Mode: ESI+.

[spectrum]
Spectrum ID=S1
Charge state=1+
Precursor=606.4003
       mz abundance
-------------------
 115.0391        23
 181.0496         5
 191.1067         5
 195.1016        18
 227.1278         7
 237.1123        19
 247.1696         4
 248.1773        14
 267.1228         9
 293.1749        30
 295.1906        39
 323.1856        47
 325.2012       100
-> Tentative composition C34H56NO8+. Another ion of the same compound would help confirm this. Confidence 0.76. Retention time: 652 s.
Peak assignments: m/z 115.0391 C5H7O3+; m/z 181.0496 C9H9O4+; m/z 191.1067 C12H15O2+; m/z 195.1016 C11H15O3+; m/z 227.1278 C12H19O4+; m/z 237.1123 C13H17O4+; m/z 247.1696 C16H23O2+; m/z 248.1773 C16H24O2+•; m/z 267.1228 C14H19O5+; m/z 293.1749 C17H25O4+; m/z 295.1906 C17H27O4+; m/z 323.1856 C18H27O5+; m/z 325.2012 C18H29O5+

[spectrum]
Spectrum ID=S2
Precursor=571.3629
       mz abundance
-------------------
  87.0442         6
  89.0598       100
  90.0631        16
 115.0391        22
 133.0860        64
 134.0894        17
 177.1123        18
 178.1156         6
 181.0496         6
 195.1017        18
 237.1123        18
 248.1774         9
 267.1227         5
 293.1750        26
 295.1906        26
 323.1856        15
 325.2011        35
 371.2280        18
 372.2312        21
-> C34H51O7+; most likely C34H50O7 as [M+H]+. No structure assigned. Confidence 0.84. Retention time: 652 s.
Peak assignments: m/z 87.0442 C4H7O2+; m/z 115.0391 C5H7O3+; m/z 181.0496 C9H9O4+; m/z 195.1017 C11H15O3+; m/z 237.1123 C13H17O4+; m/z 267.1227 C14H19O5+; m/z 293.1750 C17H25O4+; m/z 295.1906 C17H27O4+; m/z 323.1856 C18H27O5+; m/z 325.2011 C18H29O5+

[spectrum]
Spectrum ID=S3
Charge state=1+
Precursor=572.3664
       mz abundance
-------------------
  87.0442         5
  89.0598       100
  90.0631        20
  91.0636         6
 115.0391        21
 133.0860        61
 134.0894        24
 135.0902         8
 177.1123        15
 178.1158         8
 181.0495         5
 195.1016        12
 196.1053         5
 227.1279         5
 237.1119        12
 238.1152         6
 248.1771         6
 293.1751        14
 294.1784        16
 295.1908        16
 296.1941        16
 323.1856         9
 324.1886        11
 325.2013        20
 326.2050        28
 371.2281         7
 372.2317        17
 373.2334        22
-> C34H51O7+; most likely C34H50O7 as [M+H]+. No structure assigned. The selected precursor is its M+1 isotope peak. Confidence 0.77. Retention time: 653 s.

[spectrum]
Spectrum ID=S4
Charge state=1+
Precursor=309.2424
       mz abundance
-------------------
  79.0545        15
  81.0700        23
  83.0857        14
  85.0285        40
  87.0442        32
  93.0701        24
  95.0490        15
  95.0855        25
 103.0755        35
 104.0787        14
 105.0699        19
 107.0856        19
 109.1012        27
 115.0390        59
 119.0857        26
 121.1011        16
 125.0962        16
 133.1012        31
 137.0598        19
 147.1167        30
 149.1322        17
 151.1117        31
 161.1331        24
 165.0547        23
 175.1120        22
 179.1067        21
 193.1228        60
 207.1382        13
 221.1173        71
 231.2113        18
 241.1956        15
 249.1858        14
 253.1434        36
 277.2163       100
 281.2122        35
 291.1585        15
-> Tentatively the lipid FA 18:3;O methyl ester (C19H32O3, [M+H]+). This scan alone may not settle the call. Confidence 0.59. Retention time: 653 s.
Peak assignments: m/z 79.0545 C6H7+; m/z 81.0700 C6H9+; m/z 83.0857 C6H11+; m/z 85.0285 C4H5O2+; m/z 87.0442 C4H7O2+; m/z 93.0701 C7H9+; m/z 95.0490 C6H7O+; m/z 95.0855 C7H11+; m/z 103.0755 C5H11O2+; m/z 105.0699 C8H9+; m/z 107.0856 C8H11+; m/z 109.1012 C8H13+; m/z 115.0390 C5H7O3+; m/z 119.0857 C9H11+; m/z 121.1011 C9H13+; m/z 125.0962 C8H13O+; m/z 133.1012 C10H13+; m/z 137.0598 C8H9O2+; m/z 147.1167 C11H15+; m/z 149.1322 C11H17+; m/z 151.1117 C10H15O+; m/z 161.1331 C12H17+; m/z 179.1067 C11H15O2+; m/z 193.1228 C12H17O2+; m/z 207.1382 C13H19O2+; m/z 231.2113 C17H27+ (C2H6O3 lost); m/z 241.1956 C18H25+ (CH8O3 lost); m/z 249.1858 C16H25O2+ (C3H8O lost); m/z 277.2163 C18H29O2+ (CH4O lost); m/z 281.2122 C17H29O3+ (C2H4 lost)

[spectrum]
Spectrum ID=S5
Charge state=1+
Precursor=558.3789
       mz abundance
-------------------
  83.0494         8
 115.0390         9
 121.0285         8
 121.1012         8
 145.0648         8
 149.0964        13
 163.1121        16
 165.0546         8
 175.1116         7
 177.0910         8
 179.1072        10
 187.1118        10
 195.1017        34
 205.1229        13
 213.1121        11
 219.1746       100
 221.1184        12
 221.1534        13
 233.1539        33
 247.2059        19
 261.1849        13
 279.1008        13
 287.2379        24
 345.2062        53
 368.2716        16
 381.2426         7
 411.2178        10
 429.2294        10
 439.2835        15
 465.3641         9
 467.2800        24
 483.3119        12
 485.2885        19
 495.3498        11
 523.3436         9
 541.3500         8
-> Tentative composition C33H52NO6+. Confidence 0.57. Retention time: 654 s.
Peak assignments: m/z 83.0494 C5H7O+; m/z 115.0390 C5H7O3+; m/z 121.0285 C7H5O2+; m/z 121.1012 C9H13+; m/z 145.0648 C10H9O+; m/z 149.0964 C10H13O+; m/z 163.1121 C11H15O+; m/z 165.0546 C9H9O3+; m/z 175.1116 C12H15O+; m/z 177.0910 C11H13O2+; m/z 179.1072 C11H15O2+; m/z 187.1118 C13H15O+; m/z 195.1017 C11H15O3+; m/z 205.1229 C13H17O2+; m/z 213.1121 C11H17O4+; m/z 219.1746 C15H23O+; m/z 221.1534 C14H21O2+; m/z 233.1539 C15H21O2+; m/z 247.2059 C17H27O+; m/z 261.1849 C17H25O2+; m/z 279.1008 C18H15O3+; m/z 287.2379 C20H31O+; m/z 345.2062 C21H29O4+; m/z 368.2716 C25H36O2+•; m/z 381.2426 C25H33O3+; m/z 439.2835 C28H39O4+; m/z 483.3119 C30H43O5+ (C3H9NO lost); m/z 523.3436 C33H47O5+ (H2O + NH3 lost)

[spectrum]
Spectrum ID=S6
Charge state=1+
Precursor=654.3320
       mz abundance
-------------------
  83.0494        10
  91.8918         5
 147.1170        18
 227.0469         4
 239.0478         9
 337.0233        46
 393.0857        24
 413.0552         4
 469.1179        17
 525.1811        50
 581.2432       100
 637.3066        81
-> [M+NH4]+ of C33H50O8P2; best candidate, uncertain: CC(C)(C)c1ccc(OP2(=O)OCC3(CO2)COP(=O)(Oc2ccc(C(C)(C)C)cc2C(C)(C)C)OC3)c(C(C)(C)C)c1. Likely class: Organic phosphoric acids and derivatives. Confidence 0.66. Retention time: 657 s.
Possible structures for C33H50O8P2 [M+NH4]+ (probability): CC(C)(C)c1ccc(OP2(=O)OCC3(CO2)COP(=O)(Oc2ccc(C(C)(C)C)cc2C(C)(C)C)OC3)c(C(C)(C)C)c1, p=66%; something else, p=34%
Peak assignments: m/z 83.0494 C5H7O+; m/z 147.1170 C11H15+; m/z 227.0469 C10H12O4P+; m/z 239.0478 C11H12O4P+; m/z 337.0233 C11H15O8P2+; m/z 393.0857 C15H23O8P2+; m/z 413.0552 C17H19O8P2+; m/z 469.1179 C21H27O8P2+; m/z 525.1811 C25H35O8P2+; m/z 581.2432 C29H43O8P2+ (C4H11N lost); m/z 637.3066 C33H51O8P2+ (NH3 lost)

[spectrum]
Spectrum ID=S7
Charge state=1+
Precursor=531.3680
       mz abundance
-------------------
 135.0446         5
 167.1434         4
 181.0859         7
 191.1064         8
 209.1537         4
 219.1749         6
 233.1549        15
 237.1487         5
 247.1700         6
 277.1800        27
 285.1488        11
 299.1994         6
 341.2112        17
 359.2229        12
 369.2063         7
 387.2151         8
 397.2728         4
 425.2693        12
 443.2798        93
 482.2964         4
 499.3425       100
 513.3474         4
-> C32H51O6+; most likely C32H50O6 as [M+H]+. No structure assigned. Confidence 0.73. Retention time: 657 s.
Peak assignments: m/z 135.0446 C8H7O2+; m/z 167.1434 C11H19O+; m/z 181.0859 C10H13O3+; m/z 191.1064 C12H15O2+; m/z 209.1537 C13H21O2+; m/z 219.1749 C15H23O+; m/z 237.1487 C14H21O3+; m/z 247.1700 C16H23O2+; m/z 277.1800 C17H25O3+; m/z 285.1488 C18H21O3+; m/z 341.2112 C22H29O3+; m/z 359.2229 C22H31O4+; m/z 397.2728 C26H37O3+; m/z 443.2798 C27H39O5+ (C5H12O lost); m/z 499.3425 C31H47O5+ (CH4O lost)

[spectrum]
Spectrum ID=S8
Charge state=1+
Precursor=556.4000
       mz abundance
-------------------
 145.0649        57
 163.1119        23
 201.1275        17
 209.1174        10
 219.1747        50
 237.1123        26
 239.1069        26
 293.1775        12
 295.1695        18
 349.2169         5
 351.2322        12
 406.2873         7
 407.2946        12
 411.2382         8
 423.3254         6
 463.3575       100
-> C34H54NO5+; most likely C34H50O5 as [M+NH4]+. No structure assigned. Confidence 0.85. Retention time: 657 s.
Peak assignments: m/z 145.0649 C10H9O+; m/z 163.1119 C11H15O+; m/z 201.1275 C14H17O+; m/z 209.1174 C12H17O3+; m/z 219.1747 C15H23O+; m/z 237.1123 C13H17O4+; m/z 239.1069 C16H15O2+; m/z 293.1775 C20H23NO+•; m/z 295.1695 C20H23O2+; m/z 351.2322 C24H31O2+; m/z 407.2946 C28H39O2+; m/z 423.3254 C29H43O2+; m/z 463.3575 C32H47O2+ (C2H7NO3 lost)

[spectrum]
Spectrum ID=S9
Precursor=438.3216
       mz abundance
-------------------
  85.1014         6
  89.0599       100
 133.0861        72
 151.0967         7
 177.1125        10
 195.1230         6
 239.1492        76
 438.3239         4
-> Fragments with one fitting formula: 151.0967 C6H15O4+, 133.0861 C6H13O3+, 89.0599 C4H9O2+, 85.1014 C6H13+. Often a marker: 133.0861 (polyethylene glycol unit), 89.0599 (polyethylene glycol unit); isomers are possible. Retention time: 658 s.

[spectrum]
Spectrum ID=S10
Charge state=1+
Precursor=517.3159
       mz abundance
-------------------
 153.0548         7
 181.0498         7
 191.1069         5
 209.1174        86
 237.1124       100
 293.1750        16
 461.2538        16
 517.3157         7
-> C30H45O7+; most likely C30H44O7 as [M+H]+. No structure assigned. Confidence 0.72. Retention time: 658 s.
Peak assignments: m/z 153.0548 C8H9O3+; m/z 181.0498 C9H9O4+; m/z 191.1069 C12H15O2+; m/z 209.1174 C12H17O3+; m/z 237.1124 C13H17O4+; m/z 293.1750 C17H25O4+; m/z 461.2538 C26H37O7+ (C4H8 lost); m/z 517.3157 C30H45O7+ (precursor)

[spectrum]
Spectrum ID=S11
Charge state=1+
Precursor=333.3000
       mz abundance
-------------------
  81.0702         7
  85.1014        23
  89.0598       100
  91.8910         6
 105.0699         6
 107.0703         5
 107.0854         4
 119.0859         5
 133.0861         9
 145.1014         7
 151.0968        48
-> [M+H]+ of C19H40O4; a weak lead is 2-[2-(2-tridecoxyethoxy)ethoxy]ethanol, CCCCCCCCCCCCCOCCOCCOCCO or something close to it. Likely class: Organooxygen compounds. Confidence 0.50. Retention time: 659 s.
Possible structures for C19H40O4 [M+H]+ (probability): 2-[2-(2-tridecoxyethoxy)ethoxy]ethanol, CCCCCCCCCCCCCOCCOCCOCCO, p=50%; something else, p=50%
Peak assignments: m/z 81.0702 C6H9+; m/z 85.1014 C6H13+; m/z 105.0699 C8H9+; m/z 107.0703 C4H11O3+; m/z 107.0854 C8H11+; m/z 119.0859 C9H11+; m/z 151.0968 C6H15O4+

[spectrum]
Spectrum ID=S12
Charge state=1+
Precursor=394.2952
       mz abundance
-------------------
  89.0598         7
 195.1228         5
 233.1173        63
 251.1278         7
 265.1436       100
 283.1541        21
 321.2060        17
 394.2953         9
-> Composition C23H40NO4+; not identified further. This scan alone may not settle the call. Confidence 0.91. Retention time: 661 s.
Peak assignments: m/z 251.1278 C14H19O4+; m/z 265.1436 C15H21O4+; m/z 321.2060 C19H29O4+ (C4H11N lost); m/z 394.2953 C23H40NO4+ (precursor)

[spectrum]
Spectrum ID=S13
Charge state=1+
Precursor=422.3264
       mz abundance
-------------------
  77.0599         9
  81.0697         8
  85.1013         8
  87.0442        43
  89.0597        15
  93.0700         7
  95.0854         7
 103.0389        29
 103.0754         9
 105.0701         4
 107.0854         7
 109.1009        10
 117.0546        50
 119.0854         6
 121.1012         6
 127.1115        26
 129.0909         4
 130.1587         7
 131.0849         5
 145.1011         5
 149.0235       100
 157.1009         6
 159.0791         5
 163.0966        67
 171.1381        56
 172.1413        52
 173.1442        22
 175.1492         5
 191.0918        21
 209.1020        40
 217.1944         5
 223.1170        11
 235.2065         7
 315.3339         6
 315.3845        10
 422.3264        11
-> Tentative composition C25H44NO4+. This scan alone may not settle the call. Confidence 0.79. Retention time: 661 s.
Peak assignments: m/z 77.0599 C3H9O2+; m/z 81.0697 C6H9+; m/z 85.1013 C6H13+; m/z 87.0442 C4H7O2+; m/z 93.0700 C7H9+; m/z 95.0854 C7H11+; m/z 103.0389 C4H7O3+; m/z 103.0754 C5H11O2+; m/z 105.0701 C8H9+; m/z 107.0854 C8H11+; m/z 109.1009 C8H13+; m/z 117.0546 C5H9O3+; m/z 119.0854 C9H11+; m/z 121.1012 C9H13+; m/z 127.1115 C8H15O+; m/z 129.0909 C7H13O2+; m/z 130.1587 C8H20N+; m/z 131.0849 C10H11+; m/z 145.1011 C11H13+; m/z 149.0235 C8H5O3+; m/z 157.1009 C12H13+; m/z 163.0966 C7H15O4+; m/z 171.1381 C10H19O2+; m/z 217.1944 C16H25+; m/z 235.2065 C16H27O+; m/z 422.3264 C25H44NO4+ (precursor)

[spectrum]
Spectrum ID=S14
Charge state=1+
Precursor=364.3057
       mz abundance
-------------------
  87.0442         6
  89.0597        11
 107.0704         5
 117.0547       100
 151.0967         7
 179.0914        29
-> [M+NH4]+ of C19H38O5; a weak lead is methyl 2-[2-(2-dodecoxyethoxy)ethoxy]acetate, CCCCCCCCCCCCOCCOCCOCC(=O)OC or something close to it. Confidence 0.55. Retention time: 662 s.
Possible structures for C19H38O5 [M+NH4]+ (probability): methyl 2-[2-(2-dodecoxyethoxy)ethoxy]acetate, CCCCCCCCCCCCOCCOCCOCC(=O)OC, p=55%; something else, p=45%
Peak assignments: m/z 87.0442 C4H7O2+; m/z 107.0704 C4H11O3+; m/z 117.0547 C5H9O3+; m/z 151.0967 C6H15O4+; m/z 179.0914 C7H15O5+

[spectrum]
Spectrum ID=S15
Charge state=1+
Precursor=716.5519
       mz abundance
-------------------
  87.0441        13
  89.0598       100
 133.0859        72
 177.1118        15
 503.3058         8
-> C36H78NO12+; most likely C36H74O12 as [M+NH4]+. No structure assigned. Likely class: Organooxygen compounds. Confidence 0.76. Retention time: 663 s.
Possible structures for C36H74O12 [M+NH4]+ (probability): CCCCCCCCCCCCCCOCCOCCOCCOCCOCCOCCOCCOCCOCCOCCOCCO, p=46%; something else, p=54%
Peak assignments: m/z 87.0441 C4H7O2+; m/z 89.0598 C4H9O2+; m/z 133.0859 C6H13O3+; m/z 177.1118 C8H17O4+; m/z 503.3058 C22H47O12+

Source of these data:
Source given for the study: Ocean Environmental Samples
Instrument: Q Exactive
Method: Q Exactive LC-MS
Project: 220420 PlumesBlooms EnvMetabOrbi
